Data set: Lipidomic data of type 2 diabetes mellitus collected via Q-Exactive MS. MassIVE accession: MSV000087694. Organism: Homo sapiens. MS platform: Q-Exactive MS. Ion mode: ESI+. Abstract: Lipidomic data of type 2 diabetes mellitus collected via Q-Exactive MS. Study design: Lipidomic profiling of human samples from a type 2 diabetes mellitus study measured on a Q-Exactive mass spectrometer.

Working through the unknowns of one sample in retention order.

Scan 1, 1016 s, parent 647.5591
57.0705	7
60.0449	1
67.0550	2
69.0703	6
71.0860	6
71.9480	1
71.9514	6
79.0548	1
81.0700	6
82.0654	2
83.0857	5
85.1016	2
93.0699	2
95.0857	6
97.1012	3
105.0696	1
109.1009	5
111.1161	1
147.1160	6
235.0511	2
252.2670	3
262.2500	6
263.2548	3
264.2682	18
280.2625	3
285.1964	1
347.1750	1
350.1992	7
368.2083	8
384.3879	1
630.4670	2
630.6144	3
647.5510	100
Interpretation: Fragments with one fitting formula: 109.1009 C8H13+, 105.0696 C8H9+, 97.1012 C7H13+, 95.0857 C7H11+, 93.0699 C7H9+, 85.1016 C6H13+, 83.0857 C6H11+, 82.0654 C5H8N+, 81.0700 C6H9+, 79.0548 C6H7+, 71.0860 C5H11+, 69.0703 C5H9+, 67.0550 C5H7+, 60.0449 C2H6NO+, 57.0705 C4H9+.

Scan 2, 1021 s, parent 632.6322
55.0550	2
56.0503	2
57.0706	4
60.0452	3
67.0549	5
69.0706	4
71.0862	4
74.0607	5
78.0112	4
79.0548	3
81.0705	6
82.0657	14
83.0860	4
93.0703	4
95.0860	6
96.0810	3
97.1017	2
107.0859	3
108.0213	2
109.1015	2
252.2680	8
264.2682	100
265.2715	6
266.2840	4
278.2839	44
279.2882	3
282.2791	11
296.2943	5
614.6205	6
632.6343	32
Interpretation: The ion is C42H82NO2+.

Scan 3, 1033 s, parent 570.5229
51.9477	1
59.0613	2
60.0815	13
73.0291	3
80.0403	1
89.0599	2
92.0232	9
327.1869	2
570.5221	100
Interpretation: Fragments with one fitting formula: 89.0599 C4H9O2+, 73.0291 C3H5O2+, 60.0815 C3H10N+. Possible markers: 89.0599 (polyethylene glycol unit).

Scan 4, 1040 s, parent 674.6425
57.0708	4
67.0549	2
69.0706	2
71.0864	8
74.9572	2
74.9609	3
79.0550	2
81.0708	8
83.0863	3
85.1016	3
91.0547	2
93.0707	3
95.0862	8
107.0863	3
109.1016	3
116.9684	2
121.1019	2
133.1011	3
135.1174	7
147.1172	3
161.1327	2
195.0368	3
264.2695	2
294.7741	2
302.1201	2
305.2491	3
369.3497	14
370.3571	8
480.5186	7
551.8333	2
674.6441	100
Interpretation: A weak lead: Cer 42:0;O2, C42H85NO3, [M+Na]+. This ion alone may not settle the call.
Peaks: 674.6441 C42H85NNaO3+ (precursor) | 264.2695 C18H34N+ | 161.1327 C12H17+ | 147.1172 C11H15+ | 135.1174 C10H15+ | 133.1011 C10H13+ | 121.1019 C9H13+ | 109.1016 C8H13+ | 107.0863 C8H11+ | 95.0862 C7H11+ | 93.0707 C7H9+ | 91.0547 C7H7+ | 85.1016 C6H13+ | 83.0863 C6H11+ | 81.0708 C6H9+ | 79.0550 C6H7+ | 71.0864 C5H11+ | 69.0706 C5H9+ | 67.0549 C5H7+ | 57.0708 C4H9+

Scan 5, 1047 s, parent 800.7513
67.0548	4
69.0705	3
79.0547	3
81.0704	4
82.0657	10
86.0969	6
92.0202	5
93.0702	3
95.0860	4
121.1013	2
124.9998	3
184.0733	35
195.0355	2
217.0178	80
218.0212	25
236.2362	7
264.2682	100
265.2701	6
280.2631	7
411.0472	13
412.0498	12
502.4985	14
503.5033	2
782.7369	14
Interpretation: Fragments with one fitting formula: 86.0969 C5H12N+, 82.0657 C5H8N+.

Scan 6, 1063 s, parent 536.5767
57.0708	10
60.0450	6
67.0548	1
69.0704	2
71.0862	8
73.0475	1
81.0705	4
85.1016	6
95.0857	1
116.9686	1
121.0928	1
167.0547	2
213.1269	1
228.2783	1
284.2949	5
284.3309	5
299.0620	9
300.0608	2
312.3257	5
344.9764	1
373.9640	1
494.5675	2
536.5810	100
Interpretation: Tentatively N-hexadecyl-N-octadecylacetamide, CCCCCCCCCCCCCCCCCCN(CCCCCCCCCCCCCCCC)C(C)=O or a related isomer (C36H73NO, [M+H]+). Likely class: Carboxylic acids and derivatives.
Chance of each structure for C36H73NO [M+H]+: N-hexadecyl-N-octadecylacetamide, CCCCCCCCCCCCCCCCCCN(CCCCCCCCCCCCCCCC)C(C)=O: 0.51 | other: 0.49
Peaks: 536.5810 C36H74NO+ (precursor) | 494.5675 C34H72N+ (C2H2O lost) | 284.2949 C18H38NO+ | 95.0857 C7H11+ | 85.1016 C6H13+ | 81.0705 C6H9+ | 71.0862 C5H11+ | 69.0704 C5H9+ | 67.0548 C5H7+ | 60.0450 C2H6NO+ | 57.0708 C4H9+

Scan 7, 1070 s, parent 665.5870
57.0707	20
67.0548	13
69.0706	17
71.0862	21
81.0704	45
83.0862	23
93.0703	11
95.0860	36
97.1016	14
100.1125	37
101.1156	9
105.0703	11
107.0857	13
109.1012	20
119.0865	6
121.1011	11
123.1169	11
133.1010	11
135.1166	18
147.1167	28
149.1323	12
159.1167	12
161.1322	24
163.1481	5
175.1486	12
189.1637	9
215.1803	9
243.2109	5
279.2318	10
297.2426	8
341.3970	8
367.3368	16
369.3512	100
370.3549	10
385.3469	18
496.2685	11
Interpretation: The ion is C45H77O3+. Likely class: Steroids and steroid derivatives.
Peaks: 385.3469 C27H45O+ | 367.3368 C27H43+ | 297.2426 C18H33O3+ | 279.2318 C18H31O2+ | 243.2109 C18H27+ | 215.1803 C16H23+ | 189.1637 C14H21+ | 175.1486 C13H19+ | 163.1481 C12H19+ | 161.1322 C12H17+ | 159.1167 C12H15+ | 149.1323 C11H17+ | 147.1167 C11H15+ | 135.1166 C10H15+ | 133.1010 C10H13+ | 123.1169 C9H15+ | 121.1011 C9H13+ | 119.0865 C9H11+ | 109.1012 C8H13+ | 107.0857 C8H11+ | 105.0703 C8H9+ | 97.1016 C7H13+ | 95.0860 C7H11+ | 93.0703 C7H9+ | 83.0862 C6H11+ | 81.0704 C6H9+ | 71.0862 C5H11+ | 69.0706 C5H9+ | 67.0548 C5H7+ | 57.0707 C4H9+

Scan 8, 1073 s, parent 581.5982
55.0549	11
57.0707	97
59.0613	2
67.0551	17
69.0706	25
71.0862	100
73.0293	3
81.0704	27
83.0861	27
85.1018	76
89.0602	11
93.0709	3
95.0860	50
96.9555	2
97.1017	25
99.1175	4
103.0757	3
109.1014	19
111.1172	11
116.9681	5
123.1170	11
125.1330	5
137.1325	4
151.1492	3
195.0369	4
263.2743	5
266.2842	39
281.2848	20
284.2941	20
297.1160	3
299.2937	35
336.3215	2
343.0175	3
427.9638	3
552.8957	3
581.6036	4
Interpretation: Fragments with one fitting formula: 123.1170 C9H15+, 111.1172 C8H15+, 109.1014 C8H13+, 97.1017 C7H13+, 95.0860 C7H11+, 89.0602 C4H9O2+, 85.1018 C6H13+, 83.0861 C6H11+, 81.0704 C6H9+, 71.0862 C5H11+, 69.0706 C5H9+, 55.0549 C4H7+.

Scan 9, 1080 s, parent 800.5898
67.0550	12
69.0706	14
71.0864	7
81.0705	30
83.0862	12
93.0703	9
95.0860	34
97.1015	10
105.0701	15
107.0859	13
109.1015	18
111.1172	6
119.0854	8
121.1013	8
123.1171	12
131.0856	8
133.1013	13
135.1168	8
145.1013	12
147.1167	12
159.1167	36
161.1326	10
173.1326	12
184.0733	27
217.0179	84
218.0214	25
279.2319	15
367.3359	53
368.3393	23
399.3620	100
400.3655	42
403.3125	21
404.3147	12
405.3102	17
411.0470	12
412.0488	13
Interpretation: Fragments with one fitting formula: 173.1326 C13H17+, 161.1326 C12H17+, 159.1167 C12H15+, 147.1167 C11H15+, 145.1013 C11H13+, 135.1168 C10H15+, 133.1013 C10H13+, 131.0856 C10H11+, 123.1171 C9H15+, 121.1013 C9H13+, 119.0854 C9H11+, 111.1172 C8H15+, 109.1015 C8H13+, 107.0859 C8H11+, 105.0701 C8H9+, 97.1015 C7H13+, 95.0860 C7H11+, 93.0703 C7H9+, 83.0862 C6H11+, 81.0705 C6H9+, 69.0706 C5H9+, 67.0550 C5H7+.

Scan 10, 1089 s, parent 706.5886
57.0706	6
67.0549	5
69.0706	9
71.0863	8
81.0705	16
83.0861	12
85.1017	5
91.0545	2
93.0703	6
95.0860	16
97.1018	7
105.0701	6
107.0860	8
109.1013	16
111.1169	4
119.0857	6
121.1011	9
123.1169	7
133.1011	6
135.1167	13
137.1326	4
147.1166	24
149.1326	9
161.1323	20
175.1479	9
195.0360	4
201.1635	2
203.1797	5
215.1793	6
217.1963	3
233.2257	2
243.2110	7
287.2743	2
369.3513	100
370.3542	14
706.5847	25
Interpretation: Fragments with one fitting formula: 149.1326 C11H17+, 135.1167 C10H15+, 133.1011 C10H13+, 123.1169 C9H15+, 121.1011 C9H13+, 119.0857 C9H11+, 109.1013 C8H13+, 107.0860 C8H11+, 105.0701 C8H9+, 97.1018 C7H13+, 95.0860 C7H11+, 93.0703 C7H9+, 83.0861 C6H11+, 81.0705 C6H9+, 71.0863 C5H11+, 69.0706 C5H9+, 67.0549 C5H7+, 57.0706 C4H9+.

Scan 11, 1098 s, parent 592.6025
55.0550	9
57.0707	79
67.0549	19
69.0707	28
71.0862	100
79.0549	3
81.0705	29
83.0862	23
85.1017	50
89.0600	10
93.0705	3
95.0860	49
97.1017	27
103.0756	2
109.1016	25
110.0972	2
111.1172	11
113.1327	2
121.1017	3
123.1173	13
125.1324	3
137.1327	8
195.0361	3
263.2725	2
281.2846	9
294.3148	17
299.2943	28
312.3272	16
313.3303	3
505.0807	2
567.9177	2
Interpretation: Fragments with one fitting formula: 137.1327 C10H17+, 123.1173 C9H15+, 111.1172 C8H15+, 109.1016 C8H13+, 97.1017 C7H13+, 95.0860 C7H11+, 89.0600 C4H9O2+, 85.1017 C6H13+, 83.0862 C6H11+, 81.0705 C6H9+, 71.0862 C5H11+, 69.0707 C5H9+, 67.0549 C5H7+.

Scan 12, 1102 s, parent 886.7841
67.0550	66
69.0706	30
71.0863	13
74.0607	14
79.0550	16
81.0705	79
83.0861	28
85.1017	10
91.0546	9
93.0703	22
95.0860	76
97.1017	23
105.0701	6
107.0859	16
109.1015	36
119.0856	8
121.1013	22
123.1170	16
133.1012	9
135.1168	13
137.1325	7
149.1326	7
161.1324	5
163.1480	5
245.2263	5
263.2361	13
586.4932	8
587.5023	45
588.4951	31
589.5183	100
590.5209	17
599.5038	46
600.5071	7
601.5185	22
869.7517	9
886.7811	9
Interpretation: The ion is C56H104NO6+. Likely class: Glycerolipids.
Peaks: 886.7811 C56H104NO6+ (precursor) | 599.5038 C39H67O4+ | 245.2263 C18H29+ | 163.1480 C12H19+ | 161.1324 C12H17+ | 149.1326 C11H17+ | 137.1325 C10H17+ | 135.1168 C10H15+ | 133.1012 C10H13+ | 123.1170 C9H15+ | 121.1013 C9H13+ | 119.0856 C9H11+ | 109.1015 C8H13+ | 107.0859 C8H11+ | 105.0701 C8H9+ | 97.1017 C7H13+ | 95.0860 C7H11+ | 93.0703 C7H9+ | 91.0546 C7H7+ | 85.1017 C6H13+ | 83.0861 C6H11+ | 81.0705 C6H9+ | 79.0550 C6H7+ | 71.0863 C5H11+ | 69.0706 C5H9+ | 67.0550 C5H7+

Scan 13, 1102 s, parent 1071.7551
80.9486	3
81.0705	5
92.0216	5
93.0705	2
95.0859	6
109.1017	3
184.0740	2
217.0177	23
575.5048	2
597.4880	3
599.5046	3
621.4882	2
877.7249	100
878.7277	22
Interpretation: Fragments with one fitting formula: 95.0859 C7H11+, 81.0705 C6H9+.

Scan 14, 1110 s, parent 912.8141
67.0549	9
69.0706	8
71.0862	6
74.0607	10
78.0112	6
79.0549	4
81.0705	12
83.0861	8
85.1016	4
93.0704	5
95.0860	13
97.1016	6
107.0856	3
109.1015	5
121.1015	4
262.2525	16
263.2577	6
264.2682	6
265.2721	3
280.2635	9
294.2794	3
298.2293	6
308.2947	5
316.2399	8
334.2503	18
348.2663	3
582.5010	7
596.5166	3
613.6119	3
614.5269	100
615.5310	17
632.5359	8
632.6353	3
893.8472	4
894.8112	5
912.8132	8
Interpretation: Fragments with one fitting formula: 109.1015 C8H13+, 97.1016 C7H13+, 95.0860 C7H11+, 83.0861 C6H11+, 81.0705 C6H9+, 74.0607 C3H8NO+, 71.0862 C5H11+, 69.0706 C5H9+, 67.0549 C5H7+.

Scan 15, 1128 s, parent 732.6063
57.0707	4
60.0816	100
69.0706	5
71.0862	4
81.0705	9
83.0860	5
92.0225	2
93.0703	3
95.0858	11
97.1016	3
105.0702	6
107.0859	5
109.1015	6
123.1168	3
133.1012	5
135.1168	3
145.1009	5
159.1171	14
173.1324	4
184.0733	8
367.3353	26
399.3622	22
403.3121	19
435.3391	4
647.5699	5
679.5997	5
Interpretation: Fragments with one fitting formula: 159.1171 C12H15+, 133.1012 C10H13+, 109.1015 C8H13+, 107.0859 C8H11+, 105.0702 C8H9+, 95.0858 C7H11+, 83.0860 C6H11+, 81.0705 C6H9+, 69.0706 C5H9+.

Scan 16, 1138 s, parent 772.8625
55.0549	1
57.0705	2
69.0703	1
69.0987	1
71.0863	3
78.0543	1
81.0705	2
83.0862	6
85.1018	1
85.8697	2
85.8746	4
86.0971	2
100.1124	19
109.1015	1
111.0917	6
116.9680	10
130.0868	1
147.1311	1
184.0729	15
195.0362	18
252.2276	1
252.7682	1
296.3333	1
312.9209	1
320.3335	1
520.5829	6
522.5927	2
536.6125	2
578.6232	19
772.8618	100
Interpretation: Fragments with one fitting formula: 130.0868 C6H12NO2+, 111.0917 C6H11N2+, 109.1015 C8H13+, 100.1124 C6H14N+, 86.0971 C5H12N+, 85.1018 C6H13+, 83.0862 C6H11+, 81.0705 C6H9+, 71.0863 C5H11+, 69.0703 C5H9+, 57.0705 C4H9+, 55.0549 C4H7+.
